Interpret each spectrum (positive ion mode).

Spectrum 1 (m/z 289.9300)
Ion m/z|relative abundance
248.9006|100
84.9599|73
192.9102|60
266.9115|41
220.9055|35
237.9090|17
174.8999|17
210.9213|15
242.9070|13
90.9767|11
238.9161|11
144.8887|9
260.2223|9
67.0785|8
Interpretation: Likely inorganic or metal-containing ion. Confidence 0.80. It comes off at 8 s.

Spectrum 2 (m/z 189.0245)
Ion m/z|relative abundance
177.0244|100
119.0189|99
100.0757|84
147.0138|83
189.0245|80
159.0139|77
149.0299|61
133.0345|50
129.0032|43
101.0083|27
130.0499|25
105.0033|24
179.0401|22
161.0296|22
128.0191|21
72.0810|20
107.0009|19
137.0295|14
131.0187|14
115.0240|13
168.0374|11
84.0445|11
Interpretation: Neutral losses: CO to 161.0296, CH2O to 159.0139, C2H2O to 147.0138, C2H4O2 to 129.0032. No formula scored well. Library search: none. It comes off at 21 s.

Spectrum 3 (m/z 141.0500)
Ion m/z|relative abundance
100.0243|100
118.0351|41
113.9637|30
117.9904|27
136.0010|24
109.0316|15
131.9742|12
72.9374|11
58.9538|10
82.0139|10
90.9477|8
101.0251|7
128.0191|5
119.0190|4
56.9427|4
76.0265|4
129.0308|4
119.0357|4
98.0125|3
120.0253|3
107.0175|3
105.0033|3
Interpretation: Reads as magnesium adduct ion (MgC4H9N2O2+). Confidence 0.52. It comes off at 27 s.

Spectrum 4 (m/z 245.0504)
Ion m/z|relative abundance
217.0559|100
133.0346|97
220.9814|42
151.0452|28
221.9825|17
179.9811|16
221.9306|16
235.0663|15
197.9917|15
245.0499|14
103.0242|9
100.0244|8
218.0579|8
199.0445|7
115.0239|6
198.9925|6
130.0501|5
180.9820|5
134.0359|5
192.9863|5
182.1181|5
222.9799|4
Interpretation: Neutral losses: CO to 217.0559. No formula scored well. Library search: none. It comes off at 27 s.

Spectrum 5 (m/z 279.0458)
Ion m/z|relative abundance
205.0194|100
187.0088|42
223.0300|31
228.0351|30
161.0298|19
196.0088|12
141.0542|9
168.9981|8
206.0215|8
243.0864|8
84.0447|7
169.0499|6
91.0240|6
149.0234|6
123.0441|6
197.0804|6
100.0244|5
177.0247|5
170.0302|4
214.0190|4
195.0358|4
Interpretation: Fragments with one fitting formula: 123.0441 C7H7O2+. No formula scored well. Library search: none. It comes off at 28 s.

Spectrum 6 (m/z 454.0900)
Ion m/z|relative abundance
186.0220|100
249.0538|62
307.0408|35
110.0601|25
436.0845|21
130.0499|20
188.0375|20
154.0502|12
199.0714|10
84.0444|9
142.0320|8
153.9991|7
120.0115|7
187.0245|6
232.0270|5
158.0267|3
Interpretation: Fragments with one fitting formula: 154.0502 C7H8NO3+, 130.0499 C5H8NO3+, 110.0601 C6H8NO+, 84.0444 C4H6NO+. No formula scored well. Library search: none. It comes off at 29 s.

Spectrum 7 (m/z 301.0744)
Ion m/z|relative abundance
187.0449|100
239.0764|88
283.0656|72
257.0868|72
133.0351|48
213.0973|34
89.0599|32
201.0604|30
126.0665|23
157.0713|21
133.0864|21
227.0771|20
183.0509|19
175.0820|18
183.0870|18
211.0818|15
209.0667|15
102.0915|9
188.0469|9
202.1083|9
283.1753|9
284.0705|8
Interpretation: Fragments with one fitting formula: 133.0864 C6H13O3+, 89.0599 C4H9O2+. Commonly read as 133.0864 (polyethylene glycol unit), 89.0599 (polyethylene glycol unit), though other structures fit. No formula scored well. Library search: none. It comes off at 30 s.

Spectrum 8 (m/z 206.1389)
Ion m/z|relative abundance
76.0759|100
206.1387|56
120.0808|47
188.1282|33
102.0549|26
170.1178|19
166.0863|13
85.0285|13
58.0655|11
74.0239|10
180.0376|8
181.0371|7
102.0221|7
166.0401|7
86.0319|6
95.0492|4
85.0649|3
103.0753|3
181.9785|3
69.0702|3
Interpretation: Likely Dexpanthenol, CC(C)(CO)C(O)C(=O)NCCCO (C9H19NO4, [M+H]+). Class: Fatty Acyls. Confidence 0.81. It comes off at 30 s.
Chance of each structure for C9H19NO4 [M+H]+: Dexpanthenol, CC(C)(CO)C(O)C(=O)NCCCO: 0.81 | something else: 0.19
Peak formulas, by exact mass: 58.0655 C3H8N+ loss of C6H12O4 | 74.0239 C2H4NO2+ loss of C7H16O2 | 76.0759 C3H10NO+ loss of C6H10O3 | 85.0285 C4H5O2+ loss of C5H15NO2 | 102.0549 C4H8NO2+ from *C(=O)NCCCO | 120.0808 C8H10N+ loss of CH10O4 | 170.1178 C9H16NO2+ loss of 2 H2O | 188.1282 C9H18NO3+ loss of H2O | 206.1387 precursor

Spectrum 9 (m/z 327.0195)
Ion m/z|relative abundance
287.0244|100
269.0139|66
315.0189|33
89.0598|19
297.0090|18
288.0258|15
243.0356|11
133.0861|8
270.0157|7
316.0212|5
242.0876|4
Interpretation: Neutral losses: CH2O to 297.0090. Tentative formulas, best first: C9H11O13+ 0.50; C13H12ClN2O4S+ 0.10. If C9H11O13+: fragment formulas: 297.0090 C8H9O12+, 269.0139 C7H9O11+, 243.0356 C6H11O10+. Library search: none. It comes off at 30 s.

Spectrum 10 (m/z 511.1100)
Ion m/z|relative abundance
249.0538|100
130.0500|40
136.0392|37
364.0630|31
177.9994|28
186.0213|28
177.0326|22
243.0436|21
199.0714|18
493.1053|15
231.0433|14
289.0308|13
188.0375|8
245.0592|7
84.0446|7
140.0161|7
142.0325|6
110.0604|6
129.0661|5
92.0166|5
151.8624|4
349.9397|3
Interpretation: Fragments with one fitting formula: 130.0500 C5H8NO3+, 110.0604 C6H8NO+, 84.0446 C4H6NO+. No formula scored well. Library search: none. It comes off at 31 s.

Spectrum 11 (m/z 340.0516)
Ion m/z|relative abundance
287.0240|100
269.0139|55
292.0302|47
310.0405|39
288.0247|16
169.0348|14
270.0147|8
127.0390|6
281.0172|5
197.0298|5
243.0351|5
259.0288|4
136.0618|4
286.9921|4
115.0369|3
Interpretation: Neutral losses: CH2O to 310.0405. Fragments with one fitting formula: 127.0390 C6H7O3+. No formula scored well. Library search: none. It comes off at 31 s.

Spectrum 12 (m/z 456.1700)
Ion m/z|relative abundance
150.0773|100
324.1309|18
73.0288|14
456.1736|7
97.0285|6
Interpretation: Fragments with one fitting formula: 150.0773 C6H8N5+, 97.0285 C5H5O2+, 73.0288 C3H5O2+. No formula scored well. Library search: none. It comes off at 88 s.

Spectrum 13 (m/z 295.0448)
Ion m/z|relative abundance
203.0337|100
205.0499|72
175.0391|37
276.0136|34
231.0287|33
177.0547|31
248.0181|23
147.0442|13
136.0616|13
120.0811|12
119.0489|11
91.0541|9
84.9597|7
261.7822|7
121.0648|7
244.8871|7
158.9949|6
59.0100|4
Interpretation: Neutral losses: CH2O2 + H2O to 231.0287. Tentative formulas, best first: C13H11O8+ 0.87. If C13H11O8+: peaks explained: 231.0287 C12H7O5+, 205.0499 C11H9O4+, 203.0337 C11H7O4+, 177.0547 C10H9O3+, 175.0391 C10H7O3+, 147.0442 C9H7O2+, 119.0489 C8H7O+, 91.0541 C7H7+. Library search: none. It comes off at 90 s.

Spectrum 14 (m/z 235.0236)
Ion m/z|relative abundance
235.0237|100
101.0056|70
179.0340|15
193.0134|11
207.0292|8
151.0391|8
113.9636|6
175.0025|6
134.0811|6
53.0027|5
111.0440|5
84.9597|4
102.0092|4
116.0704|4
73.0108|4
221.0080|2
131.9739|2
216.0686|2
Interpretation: Best ion formula, uncertain: C11H7O6+. This scan alone may not settle the call. It comes off at 97 s.

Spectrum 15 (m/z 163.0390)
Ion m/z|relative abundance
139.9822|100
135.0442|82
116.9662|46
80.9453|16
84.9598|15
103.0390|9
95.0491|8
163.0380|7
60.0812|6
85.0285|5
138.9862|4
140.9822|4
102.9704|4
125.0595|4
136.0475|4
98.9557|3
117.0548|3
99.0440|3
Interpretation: Best ion formula, uncertain: C9H7O3+. Much of the strong signal is not assigned to this ion. It comes off at 98 s.

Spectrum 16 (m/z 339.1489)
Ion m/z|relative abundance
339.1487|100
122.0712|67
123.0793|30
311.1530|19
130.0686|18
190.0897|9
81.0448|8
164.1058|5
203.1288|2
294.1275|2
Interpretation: Best ion formula, uncertain: C15H23N4O3S+. Confidence 0.51. It comes off at 109 s.
Peak formulas, by exact mass: 81.0448 C4H5N2+ | 122.0712 C6H8N3+ | 123.0793 C6H9N3+• | 130.0686 C6H12NS+ | 190.0897 C8H16NO2S+ loss of C7H7N3O | 311.1530 C14H23N4O2S+ loss of CO | 339.1487 precursor

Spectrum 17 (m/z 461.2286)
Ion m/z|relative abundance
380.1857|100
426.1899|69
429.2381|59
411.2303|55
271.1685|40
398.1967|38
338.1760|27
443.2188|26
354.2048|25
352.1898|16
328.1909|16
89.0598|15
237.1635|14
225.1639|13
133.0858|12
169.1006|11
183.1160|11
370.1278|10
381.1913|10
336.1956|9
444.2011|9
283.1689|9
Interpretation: Best ion formula, uncertain: C24H33N2O7+. Confidence 0.59. It comes off at 111 s.
Peak formulas, by exact mass: 169.1006 C13H13+ | 183.1160 C14H15+ | 225.1639 C17H21+ | 237.1635 C18H21+ | 271.1685 C18H23O2+ loss of C6H10N2O5 | 283.1689 C19H23O2+ loss of C5H10N2O5 | 328.1909 C20H26NO3+ loss of C4H7NO4 | 336.1956 C22H26NO2+ loss of C2H7NO5 | 338.1760 C21H24NO3+ loss of C3H9NO4 | 352.1898 C22H26NO3+ loss of C2H7NO4 | 354.2048 C22H28NO3+ loss of C2H5NO4 | 380.1857 C23H26NO4+ loss of CH7NO3 | 398.1967 C23H28NO5+ loss of CH5NO2 | 426.1899 C24H28NO6+ loss of H2O + NH3 | 443.2188 C24H31N2O6+ loss of H2O | 444.2011 C24H30NO7+ loss of NH3

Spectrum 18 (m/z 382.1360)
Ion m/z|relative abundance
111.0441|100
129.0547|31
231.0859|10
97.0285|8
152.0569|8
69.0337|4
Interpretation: Tentatively COC1C(OC(C)=O)C(COC(C)=O)OC1n1cnc2c(=O)[nH]c(N)nc21 or a related isomer (C15H19N5O7, [M+H]+). Class: Purine nucleosides. Confidence 0.51. It comes off at 119 s.
Chance of each structure for C15H19N5O7 [M+H]+: COC1C(OC(C)=O)C(COC(C)=O)OC1n1cnc2c(=O)[nH]c(N)nc21: 0.36 | COC1C(COC(C)=O)OC(n2cnc3c(=O)[nH]c(N)nc32)C1OC(C)=O (in silico): 0.05 | CC(=O)OCC1C(CO)OC(n2cnc3c(=O)[nH]c(N)nc32)C1OC(C)=O: 0.03 | something else: 0.56
Peak formulas, by exact mass: 97.0285 C5H5O2+ | 111.0441 C6H7O2+ | 129.0547 C6H9O3+ | 152.0569 C5H6N5O+ | 231.0859 C10H15O6+ loss of C5H5N5O

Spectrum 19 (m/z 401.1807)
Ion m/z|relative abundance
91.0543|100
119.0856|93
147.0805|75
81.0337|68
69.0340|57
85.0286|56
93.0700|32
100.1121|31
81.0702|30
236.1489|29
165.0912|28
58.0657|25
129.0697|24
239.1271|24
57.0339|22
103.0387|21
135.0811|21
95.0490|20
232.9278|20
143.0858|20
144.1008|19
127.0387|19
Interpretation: Best ion formula, uncertain: C19H29O9+. Confidence 0.59. It comes off at 130 s.
Peak formulas, by exact mass: 57.0339 C3H5O+ | 69.0340 C4H5O+ | 81.0337 C5H5O+ | 81.0702 C6H9+ | 85.0286 C4H5O2+ | 91.0543 C7H7+ | 93.0700 C7H9+ | 95.0490 C6H7O+ | 103.0387 C4H7O3+ | 119.0856 C9H11+ | 127.0387 C6H7O3+ | 129.0697 C10H9+ | 135.0811 C9H11O+ | 143.0858 C11H11+ | 147.0805 C10H11O+ | 165.0912 C10H13O2+ | 239.1271 C13H19O4+ loss of C6H10O5

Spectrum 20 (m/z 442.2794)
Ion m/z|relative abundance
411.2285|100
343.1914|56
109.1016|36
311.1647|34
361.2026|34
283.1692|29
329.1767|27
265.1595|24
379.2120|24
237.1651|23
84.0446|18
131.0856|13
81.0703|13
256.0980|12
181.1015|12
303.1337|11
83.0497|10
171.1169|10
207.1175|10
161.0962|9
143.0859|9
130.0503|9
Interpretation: Likely formula C23H36O7 ([M+NH4]+, ion C23H40NO7+). Confidence 0.93. It comes off at 133 s.
Peak formulas, by exact mass: 81.0703 C6H9+ | 83.0497 C5H7O+ | 109.1016 C8H13+ | 143.0859 C11H11+ | 161.0962 C11H13O+ | 171.1169 C13H15+ | 181.1015 C14H13+ | 207.1175 C16H15+ | 311.1647 C20H23O3+ loss of C3H17NO4 | 343.1914 C21H27O4+ loss of C2H13NO3 | 361.2026 C21H29O5+ loss of C2H11NO2 | 379.2120 C21H31O6+ loss of C2H9NO

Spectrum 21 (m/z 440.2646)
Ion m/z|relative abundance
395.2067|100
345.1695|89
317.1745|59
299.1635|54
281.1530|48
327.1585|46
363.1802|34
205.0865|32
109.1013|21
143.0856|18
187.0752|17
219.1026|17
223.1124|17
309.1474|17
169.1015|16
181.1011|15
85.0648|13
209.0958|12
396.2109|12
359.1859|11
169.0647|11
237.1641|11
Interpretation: Best ion formula, uncertain: C23H38NO7+. Confidence 0.63. It comes off at 133 s.
Peak formulas, by exact mass: 85.0648 C5H9O+ | 109.1013 C8H13+ | 143.0856 C11H11+ | 169.0647 C12H9O+ | 169.1015 C13H13+ | 181.1011 C14H13+ | 187.0752 C12H11O2+ | 205.0865 C12H13O3+ | 209.0958 C15H13O+ | 219.1026 C13H15O3+ | 223.1124 C16H15O+ | 237.1641 C18H21+ | 309.1474 C20H21O3+ loss of C3H17NO4 | 327.1585 C20H23O4+ loss of C3H15NO3 | 345.1695 C20H25O5+ loss of C3H13NO2 | 359.1859 C21H27O5+ loss of C2H11NO2 | 363.1802 C20H27O6+ loss of C3H11NO | 395.2067 C21H31O7+ loss of C2H7N

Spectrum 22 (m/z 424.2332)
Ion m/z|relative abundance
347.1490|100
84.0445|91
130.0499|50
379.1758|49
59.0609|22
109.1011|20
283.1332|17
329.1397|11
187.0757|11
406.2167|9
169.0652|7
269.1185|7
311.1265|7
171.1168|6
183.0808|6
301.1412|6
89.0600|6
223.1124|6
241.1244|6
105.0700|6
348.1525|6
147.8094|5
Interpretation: Neutral losses: C2H7N to 379.1758. Fragments with one fitting formula: 171.1168 C13H15+, 130.0499 C5H8NO3+, 109.1011 C8H13+, 105.0700 C8H9+, 89.0600 C4H9O2+, 84.0445 C4H6NO+, 59.0609 C2H7N2+. Commonly read as 84.0445 (glutamate or glutamine fragment), though other structures fit. Tentative formulas, best first: C23H30N5O3+ 0.26. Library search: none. It comes off at 136 s.

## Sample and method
Source given for the study: environmental samples
Mass spectrometer: Q Exactive
Study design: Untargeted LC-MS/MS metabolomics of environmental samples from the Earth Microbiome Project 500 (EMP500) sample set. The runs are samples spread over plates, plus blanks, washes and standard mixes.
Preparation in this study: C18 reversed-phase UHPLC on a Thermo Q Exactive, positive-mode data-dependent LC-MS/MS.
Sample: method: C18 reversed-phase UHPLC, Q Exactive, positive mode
Dataset: EMP 500 Metabolomics
Tags: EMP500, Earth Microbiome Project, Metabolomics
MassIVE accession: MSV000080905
